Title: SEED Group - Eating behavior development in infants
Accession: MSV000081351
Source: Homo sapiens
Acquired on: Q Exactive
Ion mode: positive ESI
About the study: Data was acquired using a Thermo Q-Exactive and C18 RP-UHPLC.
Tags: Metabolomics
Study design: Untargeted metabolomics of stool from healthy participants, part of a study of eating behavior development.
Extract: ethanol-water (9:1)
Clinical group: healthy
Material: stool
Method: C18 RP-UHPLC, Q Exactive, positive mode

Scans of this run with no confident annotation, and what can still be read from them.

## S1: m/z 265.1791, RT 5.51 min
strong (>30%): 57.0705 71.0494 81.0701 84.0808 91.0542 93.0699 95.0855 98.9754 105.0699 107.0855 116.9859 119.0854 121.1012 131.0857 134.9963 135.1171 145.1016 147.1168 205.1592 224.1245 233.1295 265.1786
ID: Mass differences fit C2H4O2 to 205.1592. Fragments with one fitting formula: 147.1168 C11H15+, 145.1016 C11H13+, 135.1171 C10H15+, 131.0857 C10H11+, 121.1012 C9H13+, 119.0854 C9H11+, 107.0855 C8H11+, 105.0699 C8H9+, 95.0855 C7H11+, 93.0699 C7H9+, 91.0542 C7H7+, 84.0808 C5H10N+, 81.0701 C6H9+, 71.0494 C4H7O+, 57.0705 C4H9+. Commonly read as 91.0542 (benzyl or tropylium), 84.0808 (lysine or pipecolate immonium), though other structures fit.

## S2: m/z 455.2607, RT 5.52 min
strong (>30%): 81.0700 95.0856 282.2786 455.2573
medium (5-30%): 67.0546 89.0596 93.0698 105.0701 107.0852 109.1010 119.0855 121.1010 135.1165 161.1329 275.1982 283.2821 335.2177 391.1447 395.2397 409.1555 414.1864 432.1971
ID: Mass differences fit C2H4O2 to 395.2397, C6H12O6 to 275.1982. Fragments with one fitting formula: 161.1329 C12H17+, 135.1165 C10H15+, 121.1010 C9H13+, 119.0855 C9H11+, 109.1010 C8H13+, 107.0852 C8H11+, 105.0701 C8H9+, 95.0856 C7H11+, 93.0698 C7H9+, 89.0596 C4H9O2+, 81.0700 C6H9+, 67.0546 C5H7+. Commonly read as 89.0596 (polyethylene glycol unit), though other structures fit.

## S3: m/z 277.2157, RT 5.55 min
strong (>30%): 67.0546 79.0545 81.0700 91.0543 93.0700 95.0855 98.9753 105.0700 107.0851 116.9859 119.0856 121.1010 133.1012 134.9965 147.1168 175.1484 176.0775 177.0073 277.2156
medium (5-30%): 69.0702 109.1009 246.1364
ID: Fragments with one fitting formula: 147.1168 C11H15+, 121.1010 C9H13+, 119.0856 C9H11+, 109.1009 C8H13+, 107.0851 C8H11+, 105.0700 C8H9+, 95.0855 C7H11+, 93.0700 C7H9+, 91.0543 C7H7+, 81.0700 C6H9+, 79.0545 C6H7+, 69.0702 C5H9+, 67.0546 C5H7+. Commonly read as 91.0543 (benzyl or tropylium), though other structures fit.

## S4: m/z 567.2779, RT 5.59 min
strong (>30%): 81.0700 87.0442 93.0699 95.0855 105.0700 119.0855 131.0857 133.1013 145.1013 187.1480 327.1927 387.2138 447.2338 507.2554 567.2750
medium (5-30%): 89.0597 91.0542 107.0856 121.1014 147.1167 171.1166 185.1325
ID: Likely formula C27H44O11 ([M+Na]+, ion C27H44NaO11+). Another ion of the same compound would help confirm this. (p = 0.88).
Peaks:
  567.2750 = C27H44NaO11+ precursor
  507.2554 = C25H40NaO9+ (loss of C2H4O2)
  447.2338 = C23H36NaO7+
  387.2138 = C21H32NaO5+
  327.1927 = C19H28NaO3+
  187.1480 = C14H19+
  185.1325 = C14H17+
  171.1166 = C13H15+
  147.1167 = C11H15+
  145.1013 = C11H13+
  131.0857 = C10H11+
  121.1014 = C9H13+
  119.0855 = C9H11+
  107.0856 = C8H11+
  105.0700 = C8H9+
  95.0855 = C7H11+
  93.0699 = C7H9+
  91.0542 = C7H7+
  89.0597 = C4H9O2+
  87.0442 = C4H7O2+
  81.0700 = C6H9+

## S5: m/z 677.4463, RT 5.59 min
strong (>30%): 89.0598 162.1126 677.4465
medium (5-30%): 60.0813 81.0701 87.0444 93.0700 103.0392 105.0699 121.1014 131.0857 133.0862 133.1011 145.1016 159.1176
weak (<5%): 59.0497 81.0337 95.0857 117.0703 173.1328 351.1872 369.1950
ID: Ion formula probably C33H66NaO12+. Another ion of the same compound would help confirm this. (p = 0.56).
Peaks:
  677.4465 = C33H66NaO12+ precursor
  173.1328 = C13H17+
  159.1176 = C12H15+
  145.1016 = C11H13+
  131.0857 = C10H11+
  121.1014 = C9H13+
  117.0703 = C9H9+
  105.0699 = C8H9+
  103.0392 = C4H7O3+
  95.0857 = C7H11+
  93.0700 = C7H9+
  89.0598 = C4H9O2+
  87.0444 = C4H7O2+
  81.0701 = C6H9+
  81.0337 = C5H5O+
  59.0497 = C3H7O+

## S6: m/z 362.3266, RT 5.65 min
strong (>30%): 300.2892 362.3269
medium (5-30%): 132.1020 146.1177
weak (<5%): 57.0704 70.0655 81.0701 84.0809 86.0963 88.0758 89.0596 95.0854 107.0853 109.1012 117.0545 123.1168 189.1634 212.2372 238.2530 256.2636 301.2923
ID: Tentatively CCCCCCCCCCCCN(CCOCCO)CCOCCO or a related isomer (C20H43NO4, [M+H]+). Class: Organonitrogen compounds. (p = 0.62).
Peaks:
  362.3269 = C20H44NO4+ precursor
  300.2892 = C18H38NO2+ (loss of C2H6O2)
  256.2636 = C16H34NO+
  146.1177 = C7H16NO2+
  132.1020 = C6H14NO2+
  117.0545 = C5H9O3+
  81.0701 = C6H9+
  70.0655 = C4H8N+
  57.0704 = C4H9+
Ranked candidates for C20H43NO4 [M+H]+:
  CCCCCCCCCCCCN(CCOCCO)CCOCCO (0.62)
  something else (0.38)

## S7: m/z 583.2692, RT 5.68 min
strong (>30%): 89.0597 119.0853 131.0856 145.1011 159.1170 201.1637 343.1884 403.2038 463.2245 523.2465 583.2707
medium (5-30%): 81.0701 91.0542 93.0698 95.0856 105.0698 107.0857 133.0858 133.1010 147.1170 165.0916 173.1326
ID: Ion formula probably C27H44NaO12+. Another ion of the same compound would help confirm this. (p = 0.66).
Peaks:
  583.2707 = C27H44NaO12+ precursor
  343.1884 = C19H28NaO4+
  201.1637 = C15H21+
  173.1326 = C13H17+
  165.0916 = C10H13O2+
  159.1170 = C12H15+
  147.1170 = C11H15+
  145.1011 = C11H13+
  131.0856 = C10H11+
  119.0853 = C9H11+
  107.0857 = C8H11+
  105.0698 = C8H9+
  95.0856 = C7H11+
  93.0698 = C7H9+
  91.0542 = C7H7+
  89.0597 = C4H9O2+
  81.0701 = C6H9+

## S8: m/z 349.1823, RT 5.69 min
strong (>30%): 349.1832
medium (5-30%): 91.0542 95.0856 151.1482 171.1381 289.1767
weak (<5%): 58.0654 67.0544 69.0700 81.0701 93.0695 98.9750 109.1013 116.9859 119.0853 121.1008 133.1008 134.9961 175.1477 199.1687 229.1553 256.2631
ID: Ion formula C14H30NaO8+; adduct and structure open. Class: Organooxygen compounds. Another ion of the same compound would help confirm this. (p = 0.94).
Peaks:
  349.1832 = C14H30NaO8+ precursor
  199.1687 = C12H23O2+
  175.1477 = C13H19+
  171.1381 = C10H19O2+
  151.1482 = C11H19+
  121.1008 = C9H13+
  119.0853 = C9H11+
  109.1013 = C8H13+
  95.0856 = C7H11+
  93.0695 = C7H9+
  91.0542 = C7H7+
  81.0701 = C6H9+
  69.0700 = C5H9+
  67.0544 = C5H7+

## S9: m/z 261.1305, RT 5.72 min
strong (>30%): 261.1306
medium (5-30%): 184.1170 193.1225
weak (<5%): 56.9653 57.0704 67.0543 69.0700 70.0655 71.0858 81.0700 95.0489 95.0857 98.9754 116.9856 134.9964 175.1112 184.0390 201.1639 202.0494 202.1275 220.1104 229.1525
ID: Ion formula C10H22NaO6+; adduct and structure open. Another ion of the same compound would help confirm this.

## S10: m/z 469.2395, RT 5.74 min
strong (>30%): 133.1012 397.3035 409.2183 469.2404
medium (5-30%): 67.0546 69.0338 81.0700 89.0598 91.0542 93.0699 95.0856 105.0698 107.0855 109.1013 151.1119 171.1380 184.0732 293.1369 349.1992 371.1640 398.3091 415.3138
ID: Ion formula probably C22H38NaO9+. Another ion of the same compound would help confirm this. (p = 0.56).
Peaks:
  469.2404 = C22H38NaO9+ precursor
  409.2183 = C20H34NaO7+ (loss of C2H4O2)
  293.1369 = C14H22NaO5+
  184.0732 = C9H12O4+•
  171.1380 = C10H19O2+
  151.1119 = C10H15O+
  109.1013 = C8H13+
  107.0855 = C8H11+
  105.0698 = C8H9+
  95.0856 = C7H11+
  93.0699 = C7H9+
  91.0542 = C7H7+
  89.0598 = C4H9O2+
  81.0700 = C6H9+
  69.0338 = C4H5O+
  67.0546 = C5H7+

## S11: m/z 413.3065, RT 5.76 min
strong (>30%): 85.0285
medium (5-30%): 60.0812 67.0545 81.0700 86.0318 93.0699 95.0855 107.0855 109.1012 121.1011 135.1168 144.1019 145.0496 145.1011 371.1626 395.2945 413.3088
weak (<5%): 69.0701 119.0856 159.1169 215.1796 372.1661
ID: Ion formula probably C27H41O3+. This scan alone may not settle the call. (p = 0.64).
Peaks:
  413.3088 = C27H41O3+ precursor
  395.2945 = C27H39O2+ (loss of H2O)
  215.1796 = C16H23+
  159.1169 = C12H15+
  145.1011 = C11H13+
  135.1168 = C10H15+
  121.1011 = C9H13+
  119.0856 = C9H11+
  109.1012 = C8H13+
  107.0855 = C8H11+
  95.0855 = C7H11+
  93.0699 = C7H9+
  85.0285 = C4H5O2+
  81.0700 = C6H9+
  69.0701 = C5H9+
  67.0545 = C5H7+

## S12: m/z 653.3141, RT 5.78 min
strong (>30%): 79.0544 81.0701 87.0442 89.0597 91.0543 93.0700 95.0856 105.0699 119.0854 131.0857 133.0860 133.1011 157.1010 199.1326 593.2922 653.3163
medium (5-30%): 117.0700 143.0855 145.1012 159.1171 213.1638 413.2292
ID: Mass differences fit C2H4O2 to 593.2922. Fragments with one fitting formula: 159.1171 C12H15+, 157.1010 C12H13+, 145.1012 C11H13+, 143.0855 C11H11+, 131.0857 C10H11+, 119.0854 C9H11+, 117.0700 C9H9+, 105.0699 C8H9+, 95.0856 C7H11+, 93.0700 C7H9+, 91.0543 C7H7+, 89.0597 C4H9O2+, 87.0442 C4H7O2+, 81.0701 C6H9+, 79.0544 C6H7+. Commonly read as 91.0543 (benzyl or tropylium), 89.0597 (polyethylene glycol unit), though other structures fit. Candidate ion formulas, none certain: C31H50NaO13+ (100% of fragment height).

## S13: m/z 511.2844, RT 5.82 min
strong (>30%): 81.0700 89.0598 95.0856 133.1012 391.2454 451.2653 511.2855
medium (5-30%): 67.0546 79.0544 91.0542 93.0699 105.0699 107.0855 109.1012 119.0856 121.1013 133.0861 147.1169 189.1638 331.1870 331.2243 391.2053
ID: Mass differences fit C2H4O2 to 451.2653. Fragments with one fitting formula: 147.1169 C11H15+, 121.1013 C9H13+, 119.0856 C9H11+, 109.1012 C8H13+, 107.0855 C8H11+, 105.0699 C8H9+, 95.0856 C7H11+, 93.0699 C7H9+, 91.0542 C7H7+, 89.0598 C4H9O2+, 81.0700 C6H9+, 79.0544 C6H7+, 67.0546 C5H7+. Commonly read as 91.0542 (benzyl or tropylium), 89.0598 (polyethylene glycol unit), though other structures fit. Candidate ion formulas, none certain: C22H43N2O11+ (91% of fragment height).

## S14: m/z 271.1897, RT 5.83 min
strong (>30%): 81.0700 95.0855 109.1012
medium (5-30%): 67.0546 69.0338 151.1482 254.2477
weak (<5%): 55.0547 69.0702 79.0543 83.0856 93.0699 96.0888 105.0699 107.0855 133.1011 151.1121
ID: Likely formula C15H26O4 ([M+H]+, ion C15H27O4+). (p = 0.90).
Peaks:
  151.1482 = C11H19+
  109.1012 = C8H13+
  95.0855 = C7H11+
  81.0700 = C6H9+
  69.0702 = C5H9+
  69.0338 = C4H5O+
  67.0546 = C5H7+

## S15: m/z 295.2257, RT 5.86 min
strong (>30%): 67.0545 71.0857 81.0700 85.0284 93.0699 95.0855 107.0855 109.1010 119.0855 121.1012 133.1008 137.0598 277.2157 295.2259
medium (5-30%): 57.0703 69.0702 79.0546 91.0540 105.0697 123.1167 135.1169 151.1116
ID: Mass differences fit H2O to 277.2157. Fragments with one fitting formula: 151.1116 C10H15O+, 135.1169 C10H15+, 123.1167 C9H15+, 121.1012 C9H13+, 119.0855 C9H11+, 109.1010 C8H13+, 107.0855 C8H11+, 105.0697 C8H9+, 95.0855 C7H11+, 93.0699 C7H9+, 91.0540 C7H7+, 85.0284 C4H5O2+, 81.0700 C6H9+, 79.0546 C6H7+, 71.0857 C5H11+, 69.0702 C5H9+, 67.0545 C5H7+, 57.0703 C4H9+. Commonly read as 91.0540 (benzyl or tropylium), though other structures fit.

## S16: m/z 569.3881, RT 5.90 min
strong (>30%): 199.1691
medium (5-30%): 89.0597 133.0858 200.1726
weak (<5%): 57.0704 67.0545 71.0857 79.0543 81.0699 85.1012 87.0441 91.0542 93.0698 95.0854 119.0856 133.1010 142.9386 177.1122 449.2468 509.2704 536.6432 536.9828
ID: [M+H]+ of C28H56O11; best candidate, uncertain: CCCCCCCCCC(=O)OCCOCCOCCOCCOCCOCCOCCOCCOCCO. (p = 0.60).
Peaks:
  199.1691 = C12H23O2+
  95.0854 = C7H11+
  89.0597 = C4H9O2+
  71.0857 = C5H11+
Ranked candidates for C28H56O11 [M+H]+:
  CCCCCCCCCC(=O)OCCOCCOCCOCCOCCOCCOCCOCCOCCO (0.60)
  something else (0.40)

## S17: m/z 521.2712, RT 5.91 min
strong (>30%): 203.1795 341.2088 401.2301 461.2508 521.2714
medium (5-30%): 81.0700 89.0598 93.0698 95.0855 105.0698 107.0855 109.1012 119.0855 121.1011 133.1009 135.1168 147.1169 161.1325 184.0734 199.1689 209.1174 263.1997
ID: Mass differences fit C2H4O2 to 461.2508, C6H12O6 to 341.2088. Fragments with one fitting formula: 161.1325 C12H17+, 147.1169 C11H15+, 135.1168 C10H15+, 121.1011 C9H13+, 119.0855 C9H11+, 109.1012 C8H13+, 107.0855 C8H11+, 105.0698 C8H9+, 95.0855 C7H11+, 93.0698 C7H9+, 89.0598 C4H9O2+, 81.0700 C6H9+. Commonly read as 89.0598 (polyethylene glycol unit), though other structures fit. Candidate ion formulas, none certain: C26H42NaO9+ (100% of fragment height).

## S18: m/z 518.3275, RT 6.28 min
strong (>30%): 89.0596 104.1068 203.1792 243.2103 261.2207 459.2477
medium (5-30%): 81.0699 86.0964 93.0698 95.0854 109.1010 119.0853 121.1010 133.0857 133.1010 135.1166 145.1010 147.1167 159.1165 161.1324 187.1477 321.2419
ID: Fragments with one fitting formula: 161.1324 C12H17+, 159.1165 C12H15+, 147.1167 C11H15+, 145.1010 C11H13+, 135.1166 C10H15+, 121.1010 C9H13+, 119.0853 C9H11+, 109.1010 C8H13+, 104.1068 C5H14NO+, 95.0854 C7H11+, 93.0698 C7H9+, 89.0596 C4H9O2+, 86.0964 C5H12N+, 81.0699 C6H9+. Commonly read as 104.1068 (choline), 89.0596 (polyethylene glycol unit), 86.0964 (leucine or isoleucine immonium), though other structures fit.

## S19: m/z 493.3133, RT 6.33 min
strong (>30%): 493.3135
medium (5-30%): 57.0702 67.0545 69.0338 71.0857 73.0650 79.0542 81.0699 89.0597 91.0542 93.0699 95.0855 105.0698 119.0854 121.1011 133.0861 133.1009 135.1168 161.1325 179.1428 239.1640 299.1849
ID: [M+Na]+ of C26H46O7; best candidate, uncertain: CC(C)(C)CC(C)(C)c1ccc(OCCOCCOCCOCCOCCOCCO)cc1. Another ion of the same compound would help confirm this. (p = 0.53).
Peaks:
  493.3135 = C26H46NaO7+ precursor
  299.1849 = C16H27O5+
  239.1640 = C14H23O3+
  179.1428 = C12H19O+
  161.1325 = C12H17+
  135.1168 = C10H15+
  121.1011 = C9H13+
  119.0854 = C9H11+
  105.0698 = C8H9+
  95.0855 = C7H11+
  93.0699 = C7H9+
  91.0542 = C7H7+
  81.0699 = C6H9+
  79.0542 = C6H7+
  73.0650 = C4H9O+
  71.0857 = C5H11+
  69.0338 = C4H5O+
  67.0545 = C5H7+
  57.0702 = C4H9+

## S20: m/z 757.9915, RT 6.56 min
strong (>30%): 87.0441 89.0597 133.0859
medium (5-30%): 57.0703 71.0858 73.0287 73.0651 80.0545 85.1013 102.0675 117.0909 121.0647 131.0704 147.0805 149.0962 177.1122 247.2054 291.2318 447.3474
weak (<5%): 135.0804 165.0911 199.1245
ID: Fragments with one fitting formula: 149.0962 C10H13O+, 131.0704 C6H11O3+, 121.0647 C8H9O+, 117.0909 C6H13O2+, 89.0597 C4H9O2+, 87.0441 C4H7O2+, 85.1013 C6H13+, 73.0651 C4H9O+, 73.0287 C3H5O2+, 71.0858 C5H11+, 57.0703 C4H9+. Commonly read as 89.0597 (polyethylene glycol unit), though other structures fit.

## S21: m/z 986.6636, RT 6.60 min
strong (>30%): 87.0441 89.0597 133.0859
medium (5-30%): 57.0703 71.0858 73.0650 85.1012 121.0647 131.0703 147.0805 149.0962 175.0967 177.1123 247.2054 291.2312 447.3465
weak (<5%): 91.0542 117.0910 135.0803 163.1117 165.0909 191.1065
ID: Tentatively CCCCCCCCCc1ccc(OCCOCCOCCOCCOCCOCCOCCOCCOCCOCCOCCOCCOCCOCCOCCOCCOCCO)cc1 or a related isomer (C49H92O18, [M+NH4]+). (p = 0.52).
Peaks:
  447.3465 = C28H47O4+
  291.2312 = C19H31O2+
  247.2054 = C17H27O+
  177.1123 = C8H17O4+
  175.0967 = C8H15O4+
  149.0962 = C10H13O+
  147.0805 = C10H11O+
  135.0803 = C9H11O+
  131.0703 = C6H11O3+
  121.0647 = C8H9O+
  117.0910 = C6H13O2+
  89.0597 = C4H9O2+
  87.0441 = C4H7O2+
  85.1012 = C6H13+
  73.0650 = C4H9O+
  71.0858 = C5H11+
  57.0703 = C4H9+
Ranked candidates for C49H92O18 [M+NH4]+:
  CCCCCCCCCc1ccc(OCCOCCOCCOCCOCCOCCOCCOCCOCCOCCOCCOCCOCCOCCOCCOCCOCCO)cc1 (0.37)
  CCCCCCC(C)(C)c1ccc(OCCOCCOCCOCCOCCOCCOCCOCCOCCOCCOCCOCCOCCOCCOCCOCCOCCO)cc1 (0.08)
  CCCCCC(C)(CC)c1ccc(OCCOCCOCCOCCOCCOCCOCCOCCOCCOCCOCCOCCOCCOCCOCCOCCOCCO)cc1 (0.07)
  something else (0.48)

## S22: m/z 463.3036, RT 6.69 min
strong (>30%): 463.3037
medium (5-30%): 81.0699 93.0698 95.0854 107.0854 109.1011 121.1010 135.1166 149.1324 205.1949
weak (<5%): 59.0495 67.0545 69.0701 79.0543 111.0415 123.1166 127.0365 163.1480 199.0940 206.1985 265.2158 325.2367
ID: Ion formula probably C27H43O6+. Another ion of the same compound would help confirm this. (p = 0.54).
Peaks:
  463.3037 = C27H43O6+ precursor
  325.2367 = C19H33O4+
  265.2158 = C17H29O2+
  205.1949 = C15H25+
  163.1480 = C12H19+
  149.1324 = C11H17+
  135.1166 = C10H15+
  123.1166 = C9H15+
  121.1010 = C9H13+
  109.1011 = C8H13+
  107.0854 = C8H11+
  95.0854 = C7H11+
  93.0698 = C7H9+
  81.0699 = C6H9+
  79.0543 = C6H7+
  69.0701 = C5H9+
  67.0545 = C5H7+
  59.0495 = C3H7O+
